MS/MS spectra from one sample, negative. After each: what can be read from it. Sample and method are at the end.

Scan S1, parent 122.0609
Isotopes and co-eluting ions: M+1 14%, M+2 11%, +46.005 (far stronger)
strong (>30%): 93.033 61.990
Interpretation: Best ion formula, uncertain: C7H8NO-. Possibly formed in the source. Much of the strong signal is not assigned to this ion. Retention 1.6 min.

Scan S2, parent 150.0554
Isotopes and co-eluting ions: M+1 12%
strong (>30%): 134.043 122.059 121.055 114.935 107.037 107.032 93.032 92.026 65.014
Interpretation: Mass differences fit CO to 122.059. Ion C8H8NO2-, likely [M-H]- of C8H9NO2; structure open. Much of the strong signal is not assigned to this ion. Retention 1.6 min.

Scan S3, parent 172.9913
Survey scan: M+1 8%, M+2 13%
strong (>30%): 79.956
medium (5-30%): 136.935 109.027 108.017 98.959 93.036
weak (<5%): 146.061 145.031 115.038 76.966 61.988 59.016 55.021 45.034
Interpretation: Best ion formula, uncertain: C6H5O4S-. The call may need more than this one scan. Retention 1.6 min.
Ranked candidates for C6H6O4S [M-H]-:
- Phenolsulfonic acid, O=S(=O)(O)c1ccc(O)cc1: 21%
- O-phenolsulfonic acid, O=S(=O)(O)c1ccccc1O: 11%
- m-Phenolsulfonic acid, O=S(=O)(O)c1cccc(O)c1: 5%
- something else: 63%

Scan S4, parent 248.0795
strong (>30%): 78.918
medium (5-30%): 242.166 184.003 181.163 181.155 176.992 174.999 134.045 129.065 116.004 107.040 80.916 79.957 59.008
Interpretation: Ion formula C10H10N5O3-; adduct and structure open. This scan alone may not settle the call. Much of the strong signal is not assigned to this ion. Retention 1.6 min.

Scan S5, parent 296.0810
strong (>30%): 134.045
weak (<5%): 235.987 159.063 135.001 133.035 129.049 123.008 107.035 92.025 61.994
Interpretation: Tentatively 5'-methylthioadenosine, CSCC1OC(n2cnc3c(N)ncnc32)C(O)C1O (C11H15N5O3S, [M-H]-). Retention 1.6 min.
Ranked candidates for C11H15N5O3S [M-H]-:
- 5'-methylthioadenosine, CSCC1OC(n2cnc3c(N)ncnc32)C(O)C1O: 52%
- something else: 48%

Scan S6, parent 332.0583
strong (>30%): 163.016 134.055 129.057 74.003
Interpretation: [M+Cl]- of C11H15N5O3S; probably 5'-methylthioadenosine, CSCC1OC(n2cnc3c(N)ncnc32)C(O)C1O or a near isomer. This ion alone may not settle the call. Retention 1.6 min.

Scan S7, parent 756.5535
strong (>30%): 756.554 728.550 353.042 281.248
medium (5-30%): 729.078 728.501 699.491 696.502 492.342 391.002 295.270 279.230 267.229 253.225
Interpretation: Best ion formula, uncertain: C42H79NO8P-. The spectrum may be mixed. Retention 1.7 min.

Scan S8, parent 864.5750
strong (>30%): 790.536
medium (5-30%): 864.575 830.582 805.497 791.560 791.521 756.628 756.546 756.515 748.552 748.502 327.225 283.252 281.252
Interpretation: Likely the lipid PC 38:6 (C46H80NO8P, [M+CH3COO]-). Retention 1.7 min.

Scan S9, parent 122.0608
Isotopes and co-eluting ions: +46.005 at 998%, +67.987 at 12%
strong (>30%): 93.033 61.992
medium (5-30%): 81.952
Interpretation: Best ion formula, uncertain: C7H8NO-. This ion alone may not settle the call. Retention 1.7 min.

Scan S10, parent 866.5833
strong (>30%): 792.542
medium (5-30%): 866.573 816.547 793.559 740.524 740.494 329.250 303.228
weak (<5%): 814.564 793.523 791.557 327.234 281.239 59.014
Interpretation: Best ion formula, uncertain: C48H85NO10P-. This scan alone may not settle the call. Much of the strong signal is not assigned to this ion. The spectrum may be mixed. Retention 1.7 min.

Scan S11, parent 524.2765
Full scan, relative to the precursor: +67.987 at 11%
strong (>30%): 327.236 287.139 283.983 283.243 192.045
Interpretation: Tentatively the lipid LPE 22:6 (C27H44NO7P, [M-H]-). Retention 1.7 min.

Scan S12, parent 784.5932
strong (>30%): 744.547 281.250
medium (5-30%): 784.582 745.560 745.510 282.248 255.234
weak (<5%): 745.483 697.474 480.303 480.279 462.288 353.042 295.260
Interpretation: Best ion formula, uncertain: C44H83NO8P-. This ion alone may not settle the call. The spectrum may be mixed. Retention 1.8 min.

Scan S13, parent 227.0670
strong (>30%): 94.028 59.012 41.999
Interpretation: Best ion formula, uncertain: C9H11N2O5-. The spectrum may be mixed. Retention 1.8 min.

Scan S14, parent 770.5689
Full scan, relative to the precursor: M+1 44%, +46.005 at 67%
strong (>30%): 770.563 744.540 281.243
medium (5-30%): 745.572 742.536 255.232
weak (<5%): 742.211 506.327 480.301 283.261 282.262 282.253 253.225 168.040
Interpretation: Ion formula C43H81NO8P-; adduct and structure open. This scan alone may not settle the call. Retention 1.8 min.

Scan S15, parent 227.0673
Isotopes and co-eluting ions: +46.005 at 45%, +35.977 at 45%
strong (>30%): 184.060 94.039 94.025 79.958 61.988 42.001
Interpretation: Mass differences fit HNCO to 184.060. Ion formula C9H11N2O5-; adduct and structure open. Retention 1.8 min.

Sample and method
Organism: Homo sapiens
Instrument: ABI Sciex 6600 TripleTOF
Material: Cultured cells
Strain: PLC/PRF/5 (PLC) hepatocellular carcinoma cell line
Genotype: circLARP2 knockout
Sample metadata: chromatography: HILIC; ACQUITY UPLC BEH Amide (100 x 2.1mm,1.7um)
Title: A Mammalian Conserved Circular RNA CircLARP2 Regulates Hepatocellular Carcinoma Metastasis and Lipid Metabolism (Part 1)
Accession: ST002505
